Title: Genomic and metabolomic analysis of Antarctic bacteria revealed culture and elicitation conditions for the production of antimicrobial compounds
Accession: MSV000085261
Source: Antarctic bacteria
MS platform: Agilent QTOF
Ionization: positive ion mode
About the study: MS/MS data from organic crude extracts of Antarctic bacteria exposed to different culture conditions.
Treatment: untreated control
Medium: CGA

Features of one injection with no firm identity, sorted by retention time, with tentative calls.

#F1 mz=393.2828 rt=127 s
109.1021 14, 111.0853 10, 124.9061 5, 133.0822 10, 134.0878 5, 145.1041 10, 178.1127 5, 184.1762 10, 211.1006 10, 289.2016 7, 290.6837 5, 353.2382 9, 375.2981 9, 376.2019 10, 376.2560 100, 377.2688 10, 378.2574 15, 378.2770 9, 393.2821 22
[M+NH4]+ of C21H33N3O3; best candidate, uncertain: CC(C)(C)C(=O)Nc1cc(NC(=O)C(C)(C)C)cc(NC(=O)C(C)(C)C)c1. Class: Benzene and substituted derivatives. A better scan would help confirm this.
Chance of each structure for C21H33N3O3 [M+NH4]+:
  CC(C)(C)C(=O)Nc1cc(NC(=O)C(C)(C)C)cc(NC(=O)C(C)(C)C)c1: 0.61
  N-[3,5-bis(2-methylbutanoylamino)phenyl]-2-methylbutanamide, CCC(C)C(=O)Nc1cc(NC(=O)C(C)CC)cc(NC(=O)C(C)CC)c1: 0.04
  other: 0.35
Assigned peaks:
  109.1021: C8H13+
  289.2016: C16H25N4O+ (C5H12O2 lost)
  376.2560: C21H34N3O3+ (NH3 lost)
  393.2821: C21H37N4O3+ precursor

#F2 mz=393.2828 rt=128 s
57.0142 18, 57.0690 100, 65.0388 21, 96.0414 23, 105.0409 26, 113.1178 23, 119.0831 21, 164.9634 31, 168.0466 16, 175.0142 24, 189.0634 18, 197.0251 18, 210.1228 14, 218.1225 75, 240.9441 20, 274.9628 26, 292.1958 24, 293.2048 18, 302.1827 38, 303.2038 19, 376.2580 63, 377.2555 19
Best ion formula, uncertain: C21H37N4O3+. This ion alone may not settle the call.

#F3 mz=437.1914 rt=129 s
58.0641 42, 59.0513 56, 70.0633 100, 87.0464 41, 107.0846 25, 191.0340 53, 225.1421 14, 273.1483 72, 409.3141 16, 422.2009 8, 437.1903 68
Small ions: 70.0633 C4H8N+, 58.0641 C3H8N+. Often a marker: 70.0633 (proline immonium); isomers are possible. No confident formula. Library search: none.

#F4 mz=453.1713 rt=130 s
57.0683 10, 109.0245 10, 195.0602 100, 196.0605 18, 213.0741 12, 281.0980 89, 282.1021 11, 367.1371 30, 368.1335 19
[M+Na]+ of C20H30O10; best candidate, uncertain: CC1CC(=O)OC(C)CC(=O)OC(C)CC(=O)OC(C)CC(=O)OC(C)CC(=O)O1. Class: Carboxylic acids and derivatives.
Chance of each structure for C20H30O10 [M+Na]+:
  CC1CC(=O)OC(C)CC(=O)OC(C)CC(=O)OC(C)CC(=O)OC(C)CC(=O)O1: 0.50
  CCC1OC(=O)C(CC)OC(=O)C(CC)OC(=O)C(CC)OC(=O)C(CC)OC1=O: 0.04
  other: 0.46
Assigned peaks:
  57.0683: C4H9+
  109.0245: C4H6NaO2+
  195.0602: C8H12NaO4+
  281.0980: C12H18NaO6+ (C8H12O4 lost)

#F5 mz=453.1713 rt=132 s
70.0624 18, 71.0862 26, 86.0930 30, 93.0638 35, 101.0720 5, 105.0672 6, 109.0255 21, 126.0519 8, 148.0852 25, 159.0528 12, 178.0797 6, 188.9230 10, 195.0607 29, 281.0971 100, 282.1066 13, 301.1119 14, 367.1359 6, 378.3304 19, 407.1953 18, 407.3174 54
Ion C20H30NaO10+, likely [M+Na]+ of C20H30O10; structure open. A better scan would help confirm this.
Chance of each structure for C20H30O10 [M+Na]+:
  CC1CC(=O)OC(C)CC(=O)OC(C)CC(=O)OC(C)CC(=O)OC(C)CC(=O)O1: 0.46
  CCC1OC(=O)C(CC)OC(=O)C(CC)OC(=O)C(CC)OC(=O)C(CC)OC1=O: 0.03
  other: 0.51
Assigned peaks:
  71.0862: C5H11+
  109.0255: C4H6NaO2+
  195.0607: C8H12NaO4+
  281.0971: C12H18NaO6+ (C8H12O4 lost)
  301.1119: C10H21O10+ (C10H9Na lost)

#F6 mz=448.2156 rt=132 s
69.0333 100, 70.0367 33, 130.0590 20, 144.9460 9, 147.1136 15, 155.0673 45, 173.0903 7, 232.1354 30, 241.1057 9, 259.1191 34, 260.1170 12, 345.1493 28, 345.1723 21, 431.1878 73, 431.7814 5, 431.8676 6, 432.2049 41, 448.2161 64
Ion C20H34NO10+, likely [M+NH4]+ of C20H30O10; structure open. Class: Carboxylic acids and derivatives. A better scan would help confirm this.
Chance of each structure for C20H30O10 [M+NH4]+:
  CC1CC(=O)OC(C)CC(=O)OC(C)CC(=O)OC(C)CC(=O)OC(C)CC(=O)O1: 0.42
  other: 0.58
Assigned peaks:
  69.0333: C4H5O+
  241.1057: C12H17O5+
  259.1191: C12H19O6+ (C8H15NO4 lost)
  345.1723: C13H29O10+ (C7H5N lost)
  431.1878: C20H31O10+ (NH3 lost)
  448.2161: C20H34NO10+ precursor

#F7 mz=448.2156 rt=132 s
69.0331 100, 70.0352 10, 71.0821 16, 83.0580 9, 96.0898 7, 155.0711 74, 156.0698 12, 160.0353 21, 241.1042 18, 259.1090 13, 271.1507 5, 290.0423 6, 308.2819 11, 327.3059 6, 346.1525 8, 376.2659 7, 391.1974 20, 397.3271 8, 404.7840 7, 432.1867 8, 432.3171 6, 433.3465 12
Ion C20H34NO10+, likely [M+NH4]+ of C20H30O10; structure open. Class: Carboxylic acids and derivatives. A better scan would help confirm this.
Chance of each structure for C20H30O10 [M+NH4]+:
  CC1CC(=O)OC(C)CC(=O)OC(C)CC(=O)OC(C)CC(=O)OC(C)CC(=O)O1: 0.42
  other: 0.58
Assigned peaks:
  69.0331: C4H5O+
  155.0711: C8H11O3+
  241.1042: C12H17O5+
  271.1507: C14H23O5+ (C6H11NO5 lost)
  391.1974: C18H31O9+ (C2H3NO lost)
  432.1867: C19H30NO10+ (CH4 lost)

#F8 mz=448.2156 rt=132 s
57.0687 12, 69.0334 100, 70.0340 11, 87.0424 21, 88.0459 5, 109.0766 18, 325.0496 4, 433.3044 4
Ion C20H34NO10+, likely [M+NH4]+ of C20H30O10; structure open. Class: Carboxylic acids and derivatives. A better scan would help confirm this.
Chance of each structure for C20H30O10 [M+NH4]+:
  CC1CC(=O)OC(C)CC(=O)OC(C)CC(=O)OC(C)CC(=O)OC(C)CC(=O)O1: 0.42
  other: 0.58
Assigned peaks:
  57.0687: C4H9+
  69.0334: C4H5O+
  87.0424: C4H7O2+

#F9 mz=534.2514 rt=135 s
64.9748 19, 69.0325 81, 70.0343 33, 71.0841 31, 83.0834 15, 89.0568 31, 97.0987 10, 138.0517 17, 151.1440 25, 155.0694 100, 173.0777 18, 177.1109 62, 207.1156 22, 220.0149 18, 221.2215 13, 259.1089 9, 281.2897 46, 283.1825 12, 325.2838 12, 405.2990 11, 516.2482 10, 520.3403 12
Ion C24H40NO12+, likely [M+NH4]+ of C24H36O12; structure open. A better scan would help confirm this.
Chance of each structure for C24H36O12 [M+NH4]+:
  CC1CC(=O)OC(C)CC(=O)OC(C)CC(=O)OC(C)CC(=O)OC(C)CC(=O)OC(C)CC(=O)O1: 0.29
  other: 0.71
Assigned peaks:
  69.0325: C4H5O+
  71.0841: C5H11+
  155.0694: C8H11O3+
  177.1109: C8H17O4+
  207.1156: C16H15+
  259.1089: C19H15O+

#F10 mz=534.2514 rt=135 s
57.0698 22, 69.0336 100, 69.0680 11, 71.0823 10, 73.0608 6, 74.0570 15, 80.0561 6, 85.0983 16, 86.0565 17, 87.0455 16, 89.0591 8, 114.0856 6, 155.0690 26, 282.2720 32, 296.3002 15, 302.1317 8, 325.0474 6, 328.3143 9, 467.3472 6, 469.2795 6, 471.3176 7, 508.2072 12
Ion C24H40NO12+, likely [M+NH4]+ of C24H36O12; structure open. A better scan would help confirm this.
Chance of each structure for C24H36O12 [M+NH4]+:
  CC1CC(=O)OC(C)CC(=O)OC(C)CC(=O)OC(C)CC(=O)OC(C)CC(=O)OC(C)CC(=O)O1: 0.29
  other: 0.71
Assigned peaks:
  57.0698: C4H9+
  69.0336: C4H5O+
  89.0591: C4H9O2+
  155.0690: C8H11O3+

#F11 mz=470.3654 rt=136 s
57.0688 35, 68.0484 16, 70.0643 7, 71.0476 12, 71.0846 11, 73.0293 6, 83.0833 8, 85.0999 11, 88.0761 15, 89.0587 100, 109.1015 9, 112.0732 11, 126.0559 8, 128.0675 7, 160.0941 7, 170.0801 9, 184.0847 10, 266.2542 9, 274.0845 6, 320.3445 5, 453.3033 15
[M+NH4]+ of C23H48O8; best candidate, uncertain: CCCCCCCCCOCCOCCOCCOCCOCCOCCOCCO. A better scan would help confirm this.
Chance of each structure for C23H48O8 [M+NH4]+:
  CCCCCCCCCOCCOCCOCCOCCOCCOCCOCCO: 0.54
  other: 0.46
Assigned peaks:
  57.0688: C4H9+
  71.0476: C4H7O+
  71.0846: C5H11+
  73.0293: C3H5O2+
  85.0999: C6H13+
  89.0587: C4H9O2+
  109.1015: C8H13+
  170.0801: C8H12NO3+

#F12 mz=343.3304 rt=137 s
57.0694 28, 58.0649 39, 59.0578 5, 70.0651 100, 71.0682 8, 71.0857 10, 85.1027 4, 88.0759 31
Ion C20H43N2O2+, likely [M+H]+ of C20H42N2O2; structure open.
Assigned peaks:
  57.0694: C4H9+
  58.0649: C3H8N+
  70.0651: C4H8N+
  71.0857: C5H11+
  88.0759: C4H10NO+

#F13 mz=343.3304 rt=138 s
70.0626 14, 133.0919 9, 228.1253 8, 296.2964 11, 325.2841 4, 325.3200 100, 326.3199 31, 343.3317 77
Best ion formula, uncertain: C20H43N2O2+. This ion alone may not settle the call.
Assigned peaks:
  296.2964: C19H38NO+ (CH5NO lost)
  325.3200: C20H41N2O+ (H2O lost)
  343.3317: C20H43N2O2+ precursor

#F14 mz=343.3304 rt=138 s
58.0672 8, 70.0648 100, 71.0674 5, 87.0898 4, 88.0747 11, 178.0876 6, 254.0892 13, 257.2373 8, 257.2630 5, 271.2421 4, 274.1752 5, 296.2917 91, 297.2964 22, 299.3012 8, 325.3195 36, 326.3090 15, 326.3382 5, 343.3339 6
Ion C20H43N2O2+, likely [M+H]+ of C20H42N2O2; structure open. A better scan would help confirm this.
Assigned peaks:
  70.0648: C4H8N+
  87.0898: C4H11N2+
  88.0747: C4H10NO+
  296.2917: C19H38NO+ (CH5NO lost)
  325.3195: C20H41N2O+ (H2O lost)
  343.3339: C20H43N2O2+ precursor

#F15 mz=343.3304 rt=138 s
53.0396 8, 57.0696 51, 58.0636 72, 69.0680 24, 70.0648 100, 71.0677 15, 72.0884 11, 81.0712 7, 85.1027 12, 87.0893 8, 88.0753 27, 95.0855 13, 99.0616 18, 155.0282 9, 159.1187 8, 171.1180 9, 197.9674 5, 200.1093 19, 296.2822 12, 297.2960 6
Ion C20H43N2O2+, likely [M+H]+ of C20H42N2O2; structure open.
Assigned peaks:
  53.0396: C4H5+
  57.0696: C4H9+
  58.0636: C3H8N+
  69.0680: C5H9+
  70.0648: C4H8N+
  81.0712: C6H9+
  88.0753: C4H10NO+
  95.0855: C7H11+

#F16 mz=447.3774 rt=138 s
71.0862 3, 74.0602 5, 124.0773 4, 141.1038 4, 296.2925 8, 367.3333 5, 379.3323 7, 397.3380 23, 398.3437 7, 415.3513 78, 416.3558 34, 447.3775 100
Precursor loses CH4O to 415.3513. Small ions: 74.0602 C3H8NO+. No confident formula. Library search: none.

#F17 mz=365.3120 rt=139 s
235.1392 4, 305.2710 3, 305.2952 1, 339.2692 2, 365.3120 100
Best ion formula, uncertain: C20H42N2NaO2+. This ion alone may not settle the call.

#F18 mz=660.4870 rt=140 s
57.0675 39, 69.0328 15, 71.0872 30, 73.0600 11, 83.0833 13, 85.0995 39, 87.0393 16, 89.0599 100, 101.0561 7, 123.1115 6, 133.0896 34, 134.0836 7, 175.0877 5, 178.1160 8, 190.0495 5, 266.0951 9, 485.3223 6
Best ion formula, uncertain: C32H70NO12+. A better scan would help confirm this.
Assigned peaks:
  69.0328: C4H5O+
  85.0995: C6H13+
  89.0599: C4H9O2+
  190.0495: C10H8NO3+

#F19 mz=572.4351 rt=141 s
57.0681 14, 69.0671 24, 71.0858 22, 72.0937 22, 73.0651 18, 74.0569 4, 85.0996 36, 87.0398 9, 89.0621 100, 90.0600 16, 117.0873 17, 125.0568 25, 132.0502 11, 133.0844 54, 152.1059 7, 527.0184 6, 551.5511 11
Composition C28H62NO10+; not identified further. A better scan would help confirm this. Some main peaks are unassigned, so the spectrum may be mixed.

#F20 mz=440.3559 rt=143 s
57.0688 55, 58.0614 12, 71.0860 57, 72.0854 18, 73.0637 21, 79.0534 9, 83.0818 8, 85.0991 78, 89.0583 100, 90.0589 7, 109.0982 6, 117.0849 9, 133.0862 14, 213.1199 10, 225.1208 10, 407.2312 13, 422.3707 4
[M+NH4]+ of C22H46O7; a weak lead is CCCCCCCCCCOCCOCCOCCOCCOCCOCCO or something close to it. Class: Organooxygen compounds.
Chance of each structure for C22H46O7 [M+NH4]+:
  CCCCCCCCCCOCCOCCOCCOCCOCCOCCO: 0.51
  CC(C)CCCCCCCOCCOCCOCCOCCOCCOCCO: 0.05
  other: 0.44
Assigned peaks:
  57.0688: C4H9+
  71.0860: C5H11+
  73.0637: C4H9O+
  79.0534: C6H7+
  89.0583: C4H9O2+
  133.0862: C6H13O3+

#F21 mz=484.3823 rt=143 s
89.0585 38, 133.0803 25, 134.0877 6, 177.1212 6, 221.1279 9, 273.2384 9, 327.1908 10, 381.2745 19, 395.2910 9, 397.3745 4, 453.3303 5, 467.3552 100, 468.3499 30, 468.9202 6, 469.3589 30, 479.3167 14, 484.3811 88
Best ion formula, uncertain: C24H54NO8+. A better scan would help confirm this.
Assigned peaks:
  89.0585: C4H9O2+
  467.3552: C24H51O8+ (NH3 lost)
  468.3499: C23H50NO8+ (CH4 lost)
  484.3811: C24H54NO8+ precursor

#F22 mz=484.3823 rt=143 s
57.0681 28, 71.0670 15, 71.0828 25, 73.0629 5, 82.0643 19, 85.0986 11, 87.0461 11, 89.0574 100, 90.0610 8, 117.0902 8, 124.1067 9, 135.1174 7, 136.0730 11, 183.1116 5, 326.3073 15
Best ion formula, uncertain: C24H54NO8+. Some main peaks are unassigned, so the spectrum may be mixed.
